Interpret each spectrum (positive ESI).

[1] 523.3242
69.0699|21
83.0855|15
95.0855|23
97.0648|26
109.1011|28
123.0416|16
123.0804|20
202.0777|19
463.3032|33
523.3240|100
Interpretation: Tentative composition C27H48NaO8+. Another ion of the same compound would help confirm this. Estimated probability 0.75. RT = 685 s.
Peak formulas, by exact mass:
  69.0699 C5H9+
  83.0855 C6H11+
  95.0855 C7H11+
  97.0648 C6H9O+
  109.1011 C8H13+
  123.0416 C5H8NaO2+
  463.3032 C25H44NaO6+ loss of C2H4O2
  523.3240 precursor

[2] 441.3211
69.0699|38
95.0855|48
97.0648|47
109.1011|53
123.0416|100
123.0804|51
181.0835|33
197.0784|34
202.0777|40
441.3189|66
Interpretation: Tentative composition C25H45O6+. Estimated probability 0.51. RT = 685 s.
Peak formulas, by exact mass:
  69.0699 C5H9+
  95.0855 C7H11+
  97.0648 C6H9O+
  109.1011 C8H13+
  441.3189 precursor

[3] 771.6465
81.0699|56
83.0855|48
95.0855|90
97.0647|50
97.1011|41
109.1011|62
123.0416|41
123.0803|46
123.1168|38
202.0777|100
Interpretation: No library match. Formula: undetermined. Fragments with one fitting formula: 123.1168 C9H15+, 109.1011 C8H13+, 97.1011 C7H13+, 97.0647 C6H9O+, 95.0855 C7H11+, 83.0855 C6H11+, 81.0699 C6H9+. RT = 686 s

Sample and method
Source given for the study: environmental samples
Study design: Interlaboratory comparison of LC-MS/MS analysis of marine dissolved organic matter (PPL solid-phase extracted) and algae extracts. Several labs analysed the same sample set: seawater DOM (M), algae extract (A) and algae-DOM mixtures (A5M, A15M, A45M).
Extract: PPL solid-phase extraction
Method: laboratory 19
Material: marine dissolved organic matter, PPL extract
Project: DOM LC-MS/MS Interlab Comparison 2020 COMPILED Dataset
